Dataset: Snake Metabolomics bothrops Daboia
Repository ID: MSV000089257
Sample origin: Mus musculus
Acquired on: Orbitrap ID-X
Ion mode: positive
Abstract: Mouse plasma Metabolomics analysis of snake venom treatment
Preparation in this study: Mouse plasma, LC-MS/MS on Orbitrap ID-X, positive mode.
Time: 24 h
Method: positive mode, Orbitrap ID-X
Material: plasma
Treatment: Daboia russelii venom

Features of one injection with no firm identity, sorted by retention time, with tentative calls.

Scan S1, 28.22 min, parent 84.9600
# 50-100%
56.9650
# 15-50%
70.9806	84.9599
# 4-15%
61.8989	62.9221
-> Probably not a sample metabolite as such: calcium adduct ion, CaCHO2+. A better scan would help confirm this. Confidence 0.92.

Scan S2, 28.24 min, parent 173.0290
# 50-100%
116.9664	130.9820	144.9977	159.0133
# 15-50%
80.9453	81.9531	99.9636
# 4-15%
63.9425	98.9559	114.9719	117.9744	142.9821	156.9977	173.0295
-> Reads as inorganic or metal-containing ion. Confidence 0.80.

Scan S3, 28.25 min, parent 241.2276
# 50-100%
73.0398 [C2H5N2O+]
# 15-50%
55.0544 [C4H7+]	61.0398	69.0701 [C5H9+]	83.0857 [C6H11+]	241.2277 [C14H29N2O+ (precursor)]
# 4-15%
57.0700 [C4H9+]	71.0857 [C5H11+]	72.0811 [C4H10N+]	85.1015 [C6H13+]	97.1013 [C7H13+]	111.1169 [C8H15+]	125.1326 [C9H17+]	198.2224 [C13H28N+]
-> Ion C14H29N2O+, likely [M+H]+ of C14H28N2O; structure open. Confidence 0.89.
Chance of each structure for C14H28N2O [M+H]+: 4-undecylimidazolidin-2-one, CCCCCCCCCCCC1CNC(=O)N1 (0.08); 5,5-dipentyl-1,3-diazinan-2-one, CCCCCC1(CCCCC)CNC(=O)NC1 (0.07); 4,5,6-tri(propan-2-yl)-1,3-diazepan-2-one, CC(C)C1CNC(=O)NC(C(C)C)C1C(C)C (0.04); CCCCCC1(CCCCC)CCNC(=O)N1 (in silico) (0.03); none of these (0.78)

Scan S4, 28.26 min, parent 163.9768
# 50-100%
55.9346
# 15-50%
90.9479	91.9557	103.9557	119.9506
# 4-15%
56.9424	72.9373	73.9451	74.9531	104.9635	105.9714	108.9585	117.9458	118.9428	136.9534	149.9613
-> Reads as inorganic or metal-containing ion. Confidence 0.80.

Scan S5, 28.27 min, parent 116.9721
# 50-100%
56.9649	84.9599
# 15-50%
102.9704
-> Reads as inorganic or metal-containing ion. Confidence 0.80.

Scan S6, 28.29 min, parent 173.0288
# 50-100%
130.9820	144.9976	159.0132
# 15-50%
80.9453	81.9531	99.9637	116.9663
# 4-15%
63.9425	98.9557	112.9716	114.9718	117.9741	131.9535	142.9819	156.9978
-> Reads as inorganic or metal-containing ion. Confidence 0.80.

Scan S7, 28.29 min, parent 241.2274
# 50-100%
73.0398 [C2H5N2O+]
# 15-50%
55.0544 [C4H7+]	61.0399	69.0701 [C5H9+]	83.0857 [C6H11+]	241.2278 [C14H29N2O+ (precursor)]
# 4-15%
57.0701 [C4H9+]	66.0772	71.0857 [C5H11+]	85.1015 [C6H13+]	97.1014 [C7H13+]	111.1173 [C8H15+]	125.1326 [C9H17+]	136.9509	198.2219 [C13H28N+]
-> Ion C14H29N2O+, likely [M+H]+ of C14H28N2O; structure open. Confidence 0.89.
Chance of each structure for C14H28N2O [M+H]+: 4-undecylimidazolidin-2-one, CCCCCCCCCCCC1CNC(=O)N1 (0.08); 5,5-dipentyl-1,3-diazinan-2-one, CCCCCC1(CCCCC)CNC(=O)NC1 (0.07); 4,5,6-tri(propan-2-yl)-1,3-diazepan-2-one, CC(C)C1CNC(=O)NC(C(C)C)C1C(C)C (0.04); CCCCCC1(CCCCC)CCNC(=O)N1 (in silico) (0.03); none of these (0.78)

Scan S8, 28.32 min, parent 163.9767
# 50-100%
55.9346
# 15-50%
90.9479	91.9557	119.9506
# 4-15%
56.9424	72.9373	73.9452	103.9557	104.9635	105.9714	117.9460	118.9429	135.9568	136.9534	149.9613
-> Reads as inorganic or metal-containing ion. Confidence 0.80.

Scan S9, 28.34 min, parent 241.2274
# 50-100%
73.0398 [C2H5N2O+]
# 15-50%
55.0544 [C4H7+]	69.0701 [C5H9+]	83.0858 [C6H11+]	241.2277 [C14H29N2O+ (precursor)]
# 4-15%
57.0701 [C4H9+]	61.0399	71.0857 [C5H11+]	72.0810 [C4H10N+]	73.9207	81.9558	97.1015 [C7H13+]	111.1169 [C8H15+]	113.1529	125.1332 [C9H17+]	189.2360	204.1931
-> Ion C14H29N2O+, likely [M+H]+ of C14H28N2O; structure open. Confidence 0.88.
Chance of each structure for C14H28N2O [M+H]+: 4-undecylimidazolidin-2-one, CCCCCCCCCCCC1CNC(=O)N1 (0.08); 5,5-dipentyl-1,3-diazinan-2-one, CCCCCC1(CCCCC)CNC(=O)NC1 (0.07); 4,5,6-tri(propan-2-yl)-1,3-diazepan-2-one, CC(C)C1CNC(=O)NC(C(C)C)C1C(C)C (0.04); CCCCCC1(CCCCC)CCNC(=O)N1 (in silico) (0.03); none of these (0.78)

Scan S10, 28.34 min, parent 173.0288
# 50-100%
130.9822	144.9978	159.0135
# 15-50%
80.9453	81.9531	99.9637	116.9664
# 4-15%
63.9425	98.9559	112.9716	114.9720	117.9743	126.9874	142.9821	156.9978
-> Reads as inorganic or metal-containing ion. Confidence 0.80.

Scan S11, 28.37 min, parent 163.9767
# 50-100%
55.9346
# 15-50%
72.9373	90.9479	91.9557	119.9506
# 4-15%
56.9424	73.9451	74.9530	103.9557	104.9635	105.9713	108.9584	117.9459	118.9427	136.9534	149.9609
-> Reads as inorganic or metal-containing ion. Confidence 0.80.

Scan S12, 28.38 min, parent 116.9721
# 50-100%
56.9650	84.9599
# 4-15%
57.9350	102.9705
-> Reads as inorganic or metal-containing ion. Confidence 0.80.

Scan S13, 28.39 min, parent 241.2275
# 50-100%
73.0399 [C2H5N2O+]
# 15-50%
55.0544 [C4H7+]	61.0398	69.0701 [C5H9+]	83.0858 [C6H11+]	241.2278 [C14H29N2O+ (precursor)]
# 4-15%
57.0701 [C4H9+]	64.8916	71.0857 [C5H11+]	76.0485	90.9866	97.1014 [C7H13+]	111.1171 [C8H15+]	125.0654	125.1326 [C9H17+]	142.0366	213.0009
-> Ion C14H29N2O+, likely [M+H]+ of C14H28N2O; structure open. Confidence 0.88.
Chance of each structure for C14H28N2O [M+H]+: 4-undecylimidazolidin-2-one, CCCCCCCCCCCC1CNC(=O)N1 (0.08); 5,5-dipentyl-1,3-diazinan-2-one, CCCCCC1(CCCCC)CNC(=O)NC1 (0.07); 4,5,6-tri(propan-2-yl)-1,3-diazepan-2-one, CC(C)C1CNC(=O)NC(C(C)C)C1C(C)C (0.04); CCCCCC1(CCCCC)CCNC(=O)N1 (in silico) (0.03); none of these (0.78)

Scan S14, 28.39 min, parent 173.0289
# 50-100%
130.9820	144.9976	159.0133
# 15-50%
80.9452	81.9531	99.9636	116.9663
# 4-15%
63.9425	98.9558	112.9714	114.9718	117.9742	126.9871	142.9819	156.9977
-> Reads as inorganic or metal-containing ion. Confidence 0.80.

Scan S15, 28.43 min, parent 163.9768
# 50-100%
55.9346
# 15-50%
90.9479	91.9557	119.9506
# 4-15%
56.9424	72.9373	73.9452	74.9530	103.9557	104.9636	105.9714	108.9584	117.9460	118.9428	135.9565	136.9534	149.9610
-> Reads as inorganic or metal-containing ion. Confidence 0.80.
